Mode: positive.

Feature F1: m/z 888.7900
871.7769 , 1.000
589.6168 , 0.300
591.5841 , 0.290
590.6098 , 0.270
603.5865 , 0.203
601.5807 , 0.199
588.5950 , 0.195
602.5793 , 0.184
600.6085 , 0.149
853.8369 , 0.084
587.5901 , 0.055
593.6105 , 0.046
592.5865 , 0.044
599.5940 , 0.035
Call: Tentative composition C56H104NO6+. The selected precursor is its M+2 isotope peak. Eluted at 27.5 min.

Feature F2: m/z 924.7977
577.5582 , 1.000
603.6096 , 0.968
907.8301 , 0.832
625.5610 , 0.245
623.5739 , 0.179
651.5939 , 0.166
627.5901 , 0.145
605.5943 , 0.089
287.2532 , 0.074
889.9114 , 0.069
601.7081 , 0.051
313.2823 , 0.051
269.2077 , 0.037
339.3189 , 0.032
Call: Ion formula C59H106NO6+; adduct and structure open. This scan alone may not settle the call. Eluted at 27.7 min.

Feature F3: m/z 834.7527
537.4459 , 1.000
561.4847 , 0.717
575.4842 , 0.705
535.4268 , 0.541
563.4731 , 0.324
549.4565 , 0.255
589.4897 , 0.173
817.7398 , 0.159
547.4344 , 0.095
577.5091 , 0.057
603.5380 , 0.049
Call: Ion formula C52H100NO6+; adduct and structure open. Much of the strong signal is not assigned to this ion. Eluted at 27.5 min.

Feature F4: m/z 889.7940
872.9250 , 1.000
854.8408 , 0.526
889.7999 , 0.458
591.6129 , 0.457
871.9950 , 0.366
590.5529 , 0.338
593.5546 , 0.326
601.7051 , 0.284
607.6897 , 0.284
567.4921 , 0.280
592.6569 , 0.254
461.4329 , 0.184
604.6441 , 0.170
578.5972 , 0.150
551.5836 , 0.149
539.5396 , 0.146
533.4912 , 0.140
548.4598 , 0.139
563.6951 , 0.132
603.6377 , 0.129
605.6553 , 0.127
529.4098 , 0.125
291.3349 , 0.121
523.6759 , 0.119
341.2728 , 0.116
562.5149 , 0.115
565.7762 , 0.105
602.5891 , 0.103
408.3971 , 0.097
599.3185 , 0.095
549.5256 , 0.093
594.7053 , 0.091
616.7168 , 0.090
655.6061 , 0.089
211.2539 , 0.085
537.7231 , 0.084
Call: Tentative composition C55H105N2O6+. This ion alone may not settle the call. Eluted at 27.7 min.

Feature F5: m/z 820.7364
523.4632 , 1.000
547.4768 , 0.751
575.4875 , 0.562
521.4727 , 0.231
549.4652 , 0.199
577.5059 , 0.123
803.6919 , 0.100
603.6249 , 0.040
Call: Ion formula C51H98NO6+; adduct and structure open. Eluted at 27.3 min.

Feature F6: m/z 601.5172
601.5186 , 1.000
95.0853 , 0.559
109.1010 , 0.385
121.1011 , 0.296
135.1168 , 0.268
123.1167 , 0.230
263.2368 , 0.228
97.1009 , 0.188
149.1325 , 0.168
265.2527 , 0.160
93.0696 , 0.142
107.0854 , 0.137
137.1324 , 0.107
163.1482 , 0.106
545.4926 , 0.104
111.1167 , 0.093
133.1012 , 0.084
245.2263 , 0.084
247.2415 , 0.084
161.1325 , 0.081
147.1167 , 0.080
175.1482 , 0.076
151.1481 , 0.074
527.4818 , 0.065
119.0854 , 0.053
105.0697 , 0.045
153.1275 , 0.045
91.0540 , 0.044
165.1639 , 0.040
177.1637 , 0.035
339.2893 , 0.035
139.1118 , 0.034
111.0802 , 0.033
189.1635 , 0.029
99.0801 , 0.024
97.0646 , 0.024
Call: Tentative composition C39H69O4+. Eluted at 27.7 min.
Annotated peaks: 91.0540: C7H7+ | 93.0696: C7H9+ | 95.0853: C7H11+ | 97.0646: C6H9O+ | 97.1009: C7H13+ | 99.0801: C6H11O+ | 105.0697: C8H9+ | 107.0854: C8H11+ | 109.1010: C8H13+ | 111.0802: C7H11O+ | 111.1167: C8H15+ | 119.0854: C9H11+ | 121.1011: C9H13+ | 123.1167: C9H15+ | 133.1012: C10H13+ | 135.1168: C10H15+ | 137.1324: C10H17+ | 139.1118: C9H15O+ | 147.1167: C11H15+ | 149.1325: C11H17+ | 151.1481: C11H19+ | 153.1275: C10H17O+ | 161.1325: C12H17+ | 163.1482: C12H19+ | 165.1639: C12H21+ | 175.1482: C13H19+ | 177.1637: C13H21+ | 189.1635: C14H21+ | 245.2263: C18H29+ | 247.2415: C18H31+ | 263.2368: C18H31O+ | 265.2527: C18H33O+ | 339.2893: C21H39O3+ | 527.4818: C36H63O2+ | 545.4926: C36H65O3+ | 601.5186: precursor

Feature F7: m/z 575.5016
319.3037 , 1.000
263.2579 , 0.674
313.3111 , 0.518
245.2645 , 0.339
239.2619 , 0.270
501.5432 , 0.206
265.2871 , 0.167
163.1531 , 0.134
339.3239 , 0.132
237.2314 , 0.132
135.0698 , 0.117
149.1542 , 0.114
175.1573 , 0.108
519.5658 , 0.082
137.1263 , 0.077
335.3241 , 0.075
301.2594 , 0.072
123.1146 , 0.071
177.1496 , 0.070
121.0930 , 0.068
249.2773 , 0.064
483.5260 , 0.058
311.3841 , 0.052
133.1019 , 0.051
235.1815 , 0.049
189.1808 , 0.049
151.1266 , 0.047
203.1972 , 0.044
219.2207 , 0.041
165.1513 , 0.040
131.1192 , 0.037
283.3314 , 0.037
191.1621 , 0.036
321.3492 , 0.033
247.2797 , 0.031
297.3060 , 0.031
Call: Tentative composition C37H67O4+. Much of the strong signal is not assigned to this ion. Eluted at 27.7 min.

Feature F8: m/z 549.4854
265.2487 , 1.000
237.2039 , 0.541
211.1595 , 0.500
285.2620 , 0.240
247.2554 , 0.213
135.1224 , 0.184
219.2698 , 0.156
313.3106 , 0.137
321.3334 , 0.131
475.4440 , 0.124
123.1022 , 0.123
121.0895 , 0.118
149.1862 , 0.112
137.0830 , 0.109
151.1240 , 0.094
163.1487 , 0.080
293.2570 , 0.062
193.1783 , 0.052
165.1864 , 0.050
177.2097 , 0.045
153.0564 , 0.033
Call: Ion formula C35H65O4+; adduct and structure open. This scan alone may not settle the call. Much of the strong signal is not assigned to this ion. Eluted at 27.7 min.

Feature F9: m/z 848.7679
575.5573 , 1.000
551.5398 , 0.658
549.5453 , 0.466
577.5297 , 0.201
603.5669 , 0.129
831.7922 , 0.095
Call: Ion formula C53H102NO6+; adduct and structure open. This scan alone may not settle the call. Eluted at 27.8 min.

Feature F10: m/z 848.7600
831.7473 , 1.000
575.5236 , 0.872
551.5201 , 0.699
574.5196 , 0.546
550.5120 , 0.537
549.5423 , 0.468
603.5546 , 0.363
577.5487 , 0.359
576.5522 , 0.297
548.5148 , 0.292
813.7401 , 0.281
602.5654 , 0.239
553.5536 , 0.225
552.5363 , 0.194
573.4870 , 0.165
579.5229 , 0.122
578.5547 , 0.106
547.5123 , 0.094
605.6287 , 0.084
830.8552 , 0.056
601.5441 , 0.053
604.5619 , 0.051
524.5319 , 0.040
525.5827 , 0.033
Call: Tentative composition C53H100NO6+. The selected precursor is its M+2 isotope peak. Eluted at 27.3 min.

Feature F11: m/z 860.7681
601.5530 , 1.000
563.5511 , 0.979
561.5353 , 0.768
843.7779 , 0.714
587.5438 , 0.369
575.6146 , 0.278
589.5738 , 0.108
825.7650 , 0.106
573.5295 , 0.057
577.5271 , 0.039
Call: Tentative composition C54H102NO6+. Eluted at 27.4 min.

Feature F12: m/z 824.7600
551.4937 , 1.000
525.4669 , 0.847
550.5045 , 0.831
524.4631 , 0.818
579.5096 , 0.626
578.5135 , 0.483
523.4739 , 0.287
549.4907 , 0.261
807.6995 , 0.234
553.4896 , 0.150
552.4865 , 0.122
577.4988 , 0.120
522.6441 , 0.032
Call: Tentative composition C51H100NO6+. The selected precursor is its M+2 isotope peak. Eluted at 27.7 min.

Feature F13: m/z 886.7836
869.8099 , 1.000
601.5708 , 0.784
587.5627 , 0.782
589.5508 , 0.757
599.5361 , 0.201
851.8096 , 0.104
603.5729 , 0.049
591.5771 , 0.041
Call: Tentative composition C56H104NO6+. Eluted at 27.4 min.

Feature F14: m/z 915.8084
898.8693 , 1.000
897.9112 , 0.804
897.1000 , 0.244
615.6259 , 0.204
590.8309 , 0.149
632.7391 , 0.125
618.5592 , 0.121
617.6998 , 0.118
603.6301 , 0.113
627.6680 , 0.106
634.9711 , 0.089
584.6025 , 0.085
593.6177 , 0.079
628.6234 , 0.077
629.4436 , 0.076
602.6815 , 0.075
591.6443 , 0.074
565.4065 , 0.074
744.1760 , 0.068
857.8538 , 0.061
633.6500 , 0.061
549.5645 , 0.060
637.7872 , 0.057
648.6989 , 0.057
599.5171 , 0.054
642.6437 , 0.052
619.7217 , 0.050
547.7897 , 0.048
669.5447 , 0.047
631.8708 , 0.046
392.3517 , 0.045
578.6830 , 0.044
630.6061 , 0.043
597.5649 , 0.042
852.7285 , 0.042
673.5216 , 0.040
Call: Tentative composition C57H107N2O6+. This ion alone may not settle the call. Much of the strong signal is not assigned to this ion. Eluted at 27.7 min.

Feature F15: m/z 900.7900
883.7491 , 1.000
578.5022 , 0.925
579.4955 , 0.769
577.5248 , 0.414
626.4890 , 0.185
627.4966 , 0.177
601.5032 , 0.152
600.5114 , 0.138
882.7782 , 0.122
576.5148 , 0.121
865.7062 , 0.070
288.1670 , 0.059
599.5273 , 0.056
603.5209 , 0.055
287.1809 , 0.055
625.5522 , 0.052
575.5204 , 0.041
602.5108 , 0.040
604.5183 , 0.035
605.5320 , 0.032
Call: Ion formula C57H104NO6+; adduct and structure open. The selected precursor is its M+2 isotope peak. Eluted at 27.6 min.

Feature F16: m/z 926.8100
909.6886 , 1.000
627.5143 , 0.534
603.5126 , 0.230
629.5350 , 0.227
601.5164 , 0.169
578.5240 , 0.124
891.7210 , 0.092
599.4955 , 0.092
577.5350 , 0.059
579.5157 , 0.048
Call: Tentative composition C59H108NO6+. This scan alone may not settle the call. Much of the strong signal is not assigned to this ion. Eluted at 27.8 min.

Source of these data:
Organism or sample type: Homo sapiens
Instrument: LTQ Velos ETD
This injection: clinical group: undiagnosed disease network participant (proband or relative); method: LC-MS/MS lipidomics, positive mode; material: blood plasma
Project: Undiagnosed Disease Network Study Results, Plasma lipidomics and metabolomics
